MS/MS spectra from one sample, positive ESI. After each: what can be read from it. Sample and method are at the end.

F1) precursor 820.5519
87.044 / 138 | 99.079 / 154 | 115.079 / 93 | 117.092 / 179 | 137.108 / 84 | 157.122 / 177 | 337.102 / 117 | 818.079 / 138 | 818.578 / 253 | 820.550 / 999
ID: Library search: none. Formula: undetermined. Low-mass fragments fit 137.108 C8H13N2+, 117.092 C6H13O2+, 87.044 C4H7O2+. RT = 576 s

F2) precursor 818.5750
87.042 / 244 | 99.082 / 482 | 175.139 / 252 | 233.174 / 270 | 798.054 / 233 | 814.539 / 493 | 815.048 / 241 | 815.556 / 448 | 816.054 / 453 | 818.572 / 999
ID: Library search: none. Formula: undetermined. RT = 577 s

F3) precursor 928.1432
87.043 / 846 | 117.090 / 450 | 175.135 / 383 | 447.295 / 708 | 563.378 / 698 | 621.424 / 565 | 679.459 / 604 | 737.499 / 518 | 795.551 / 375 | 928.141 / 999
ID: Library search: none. Formula: undetermined. Low-mass fragments fit 87.043 C4H7O2+. RT = 577 s

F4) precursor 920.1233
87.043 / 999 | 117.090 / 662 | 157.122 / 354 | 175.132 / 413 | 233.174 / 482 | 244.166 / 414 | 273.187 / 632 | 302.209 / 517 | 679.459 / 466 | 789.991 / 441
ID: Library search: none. Formula: undetermined. Low-mass fragments fit 157.122 C9H17O2+. RT = 577 s

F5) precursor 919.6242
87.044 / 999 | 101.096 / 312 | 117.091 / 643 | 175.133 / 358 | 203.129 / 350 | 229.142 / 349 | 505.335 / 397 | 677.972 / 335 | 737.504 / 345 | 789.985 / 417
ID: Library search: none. Formula: undetermined. Low-mass fragments fit 117.091 C6H13O2+, 101.096 C6H13O+, 87.044 C4H7O2+. RT = 578 s

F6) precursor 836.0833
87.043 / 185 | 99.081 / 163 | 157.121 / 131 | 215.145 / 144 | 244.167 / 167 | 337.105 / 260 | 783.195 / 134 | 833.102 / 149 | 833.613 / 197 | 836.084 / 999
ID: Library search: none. Formula: undetermined. Low-mass fragments fit 99.081 C6H11O+. RT = 578 s

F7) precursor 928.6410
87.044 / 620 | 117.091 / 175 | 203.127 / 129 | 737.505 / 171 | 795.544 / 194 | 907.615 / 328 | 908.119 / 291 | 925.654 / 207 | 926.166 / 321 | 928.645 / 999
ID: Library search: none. Formula: undetermined. Low-mass fragments fit 117.091 C6H13O2+, 87.044 C4H7O2+. RT = 579 s

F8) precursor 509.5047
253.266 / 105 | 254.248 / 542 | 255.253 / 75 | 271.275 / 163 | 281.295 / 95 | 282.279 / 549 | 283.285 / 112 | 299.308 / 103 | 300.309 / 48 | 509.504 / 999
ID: Tentatively N-[2-(tetradecanoylamino)ethyl]hexadecanamide, CCCCCCCCCCCCCCCC(=O)NCCNC(=O)CCCCCCCCCCCCC or a related isomer (C32H64N2O2, [M+H]+). This scan alone may not settle the call. (p = 0.62). RT = 580 s.
Peak assignments: m/z 254.248 C16H32NO+ | m/z 271.275 C16H35N2O+ | m/z 281.295 C18H37N2+ | m/z 282.279 C18H36NO+ | m/z 509.504 C32H65N2O2+ precursor
Ranked candidates for C32H64N2O2 [M+H]+: N-[2-(tetradecanoylamino)ethyl]hexadecanamide, CCCCCCCCCCCCCCCC(=O)NCCNC(=O)CCCCCCCCCCCCC, p=0.62 | not listed, p=0.38

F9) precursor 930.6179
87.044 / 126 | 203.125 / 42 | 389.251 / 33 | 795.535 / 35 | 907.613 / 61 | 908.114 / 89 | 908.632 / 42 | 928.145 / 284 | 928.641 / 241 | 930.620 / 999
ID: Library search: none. Formula: undetermined. Low-mass fragments fit 87.044 C4H7O2+. RT = 580 s

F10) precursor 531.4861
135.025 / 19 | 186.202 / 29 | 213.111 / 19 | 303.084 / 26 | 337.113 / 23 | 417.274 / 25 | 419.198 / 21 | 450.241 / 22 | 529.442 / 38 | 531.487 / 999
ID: Ion formula C32H64N2NaO2+; adduct and structure open. This ion alone may not settle the call. RT = 581 s

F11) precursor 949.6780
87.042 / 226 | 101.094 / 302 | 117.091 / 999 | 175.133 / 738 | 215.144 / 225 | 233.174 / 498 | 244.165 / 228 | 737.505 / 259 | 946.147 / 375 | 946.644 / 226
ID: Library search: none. Formula: undetermined. Low-mass fragments fit 117.091 C6H13O2+. RT = 582 s

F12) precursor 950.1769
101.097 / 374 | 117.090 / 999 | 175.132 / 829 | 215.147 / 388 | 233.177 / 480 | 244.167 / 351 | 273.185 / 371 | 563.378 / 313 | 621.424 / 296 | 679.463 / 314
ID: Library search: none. Formula: undetermined. RT = 584 s

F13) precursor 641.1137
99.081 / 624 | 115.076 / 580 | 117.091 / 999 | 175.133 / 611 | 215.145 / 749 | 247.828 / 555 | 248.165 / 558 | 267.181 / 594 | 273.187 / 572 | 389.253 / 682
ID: Best ion formula, uncertain: C30H25O16+. This scan alone may not settle the call. Much of the strong signal is not assigned to this ion. RT = 584 s

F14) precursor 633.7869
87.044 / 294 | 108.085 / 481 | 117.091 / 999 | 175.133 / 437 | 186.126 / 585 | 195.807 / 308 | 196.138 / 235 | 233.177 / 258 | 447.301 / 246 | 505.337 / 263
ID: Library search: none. Formula: undetermined. Low-mass fragments fit 117.091 C6H13O2+, 87.044 C4H7O2+. RT = 584 s

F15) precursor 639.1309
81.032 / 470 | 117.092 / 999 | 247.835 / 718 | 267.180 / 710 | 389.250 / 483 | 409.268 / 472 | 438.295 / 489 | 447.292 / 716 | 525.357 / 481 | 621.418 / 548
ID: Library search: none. Formula: undetermined. RT = 586 s

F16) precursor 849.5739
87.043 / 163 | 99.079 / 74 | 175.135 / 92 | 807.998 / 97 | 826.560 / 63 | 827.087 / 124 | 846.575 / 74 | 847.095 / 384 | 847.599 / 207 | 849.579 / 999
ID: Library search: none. Formula: undetermined. Low-mass fragments fit 87.043 C4H7O2+. RT = 587 s

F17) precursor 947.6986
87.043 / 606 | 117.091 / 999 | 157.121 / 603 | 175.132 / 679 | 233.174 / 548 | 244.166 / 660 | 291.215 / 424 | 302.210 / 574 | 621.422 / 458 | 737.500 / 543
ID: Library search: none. Formula: undetermined. Low-mass fragments fit 117.091 C6H13O2+. RT = 587 s

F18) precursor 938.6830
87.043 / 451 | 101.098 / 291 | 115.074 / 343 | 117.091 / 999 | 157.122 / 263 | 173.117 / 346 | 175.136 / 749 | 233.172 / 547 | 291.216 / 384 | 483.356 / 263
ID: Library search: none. Formula: undetermined. Low-mass fragments fit 157.122 C9H17O2+, 117.091 C6H13O2+. RT = 588 s

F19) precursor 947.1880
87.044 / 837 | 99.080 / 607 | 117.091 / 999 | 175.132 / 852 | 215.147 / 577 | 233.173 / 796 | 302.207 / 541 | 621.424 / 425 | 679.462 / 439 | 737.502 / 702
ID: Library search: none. Formula: undetermined. Low-mass fragments fit 117.091 C6H13O2+, 87.044 C4H7O2+. RT = 588 s

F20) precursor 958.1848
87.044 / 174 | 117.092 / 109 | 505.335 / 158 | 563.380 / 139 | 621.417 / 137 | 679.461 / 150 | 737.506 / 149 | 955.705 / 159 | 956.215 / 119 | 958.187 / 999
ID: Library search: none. Formula: undetermined. Low-mass fragments fit 87.044 C4H7O2+. RT = 589 s

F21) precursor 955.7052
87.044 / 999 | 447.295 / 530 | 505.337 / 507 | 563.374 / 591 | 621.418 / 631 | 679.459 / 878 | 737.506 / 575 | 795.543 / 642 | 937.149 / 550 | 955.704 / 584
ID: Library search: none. Formula: undetermined. Low-mass fragments fit 87.044 C4H7O2+. RT = 589 s

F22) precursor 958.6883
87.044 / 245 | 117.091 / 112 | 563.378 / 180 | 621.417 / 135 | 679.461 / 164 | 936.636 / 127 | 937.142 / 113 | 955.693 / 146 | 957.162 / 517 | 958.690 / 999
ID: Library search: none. Formula: undetermined. Low-mass fragments fit 87.044 C4H7O2+. RT = 589 s

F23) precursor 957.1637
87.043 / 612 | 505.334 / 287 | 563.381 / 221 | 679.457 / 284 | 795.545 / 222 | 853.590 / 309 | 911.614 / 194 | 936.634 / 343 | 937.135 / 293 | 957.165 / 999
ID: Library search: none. Formula: undetermined. RT = 590 s

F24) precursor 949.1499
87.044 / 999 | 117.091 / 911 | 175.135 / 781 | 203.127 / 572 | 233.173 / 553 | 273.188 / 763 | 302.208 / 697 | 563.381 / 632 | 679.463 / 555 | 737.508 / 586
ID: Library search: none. Formula: undetermined. Low-mass fragments fit 117.091 C6H13O2+, 87.044 C4H7O2+. RT = 591 s

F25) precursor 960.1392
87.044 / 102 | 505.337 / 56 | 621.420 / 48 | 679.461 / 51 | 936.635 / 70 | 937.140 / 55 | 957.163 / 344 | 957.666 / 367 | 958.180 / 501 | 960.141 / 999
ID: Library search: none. Formula: undetermined. Low-mass fragments fit 87.044 C4H7O2+. RT = 591 s

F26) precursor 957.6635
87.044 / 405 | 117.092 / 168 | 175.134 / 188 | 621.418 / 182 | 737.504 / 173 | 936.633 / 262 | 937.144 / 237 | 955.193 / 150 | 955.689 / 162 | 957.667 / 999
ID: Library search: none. Formula: undetermined. Low-mass fragments fit 87.044 C4H7O2+. RT = 591 s

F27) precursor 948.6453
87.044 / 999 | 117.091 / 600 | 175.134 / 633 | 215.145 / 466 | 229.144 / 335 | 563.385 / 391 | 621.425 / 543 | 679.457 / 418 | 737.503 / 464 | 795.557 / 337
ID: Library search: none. Formula: undetermined. Low-mass fragments fit 117.091 C6H13O2+, 87.044 C4H7O2+. RT = 591 s

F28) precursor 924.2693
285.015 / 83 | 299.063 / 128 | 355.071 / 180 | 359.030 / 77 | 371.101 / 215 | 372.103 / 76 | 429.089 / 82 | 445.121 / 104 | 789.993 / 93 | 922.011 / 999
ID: Reads as siloxane background ion. This scan alone may not settle the call. (p = 0.93). RT = 593 s

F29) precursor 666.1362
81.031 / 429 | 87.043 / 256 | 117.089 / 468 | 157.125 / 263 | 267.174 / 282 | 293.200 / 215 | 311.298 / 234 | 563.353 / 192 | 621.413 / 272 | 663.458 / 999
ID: Reads as inorganic or metal-containing ion. This scan alone may not settle the call. (p = 0.71). RT = 593 s

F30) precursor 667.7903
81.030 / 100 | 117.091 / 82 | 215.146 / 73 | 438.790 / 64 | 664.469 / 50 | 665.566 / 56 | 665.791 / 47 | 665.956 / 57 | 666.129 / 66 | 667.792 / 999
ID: Reads as inorganic or metal-containing ion. This scan alone may not settle the call. (p = 0.78). RT = 594 s

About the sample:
Species: Homo sapiens
Acquired on: maXis
Sample: material: feces
Study: Danone fermentation study
Tags: fecal, fermentation, fermented foods
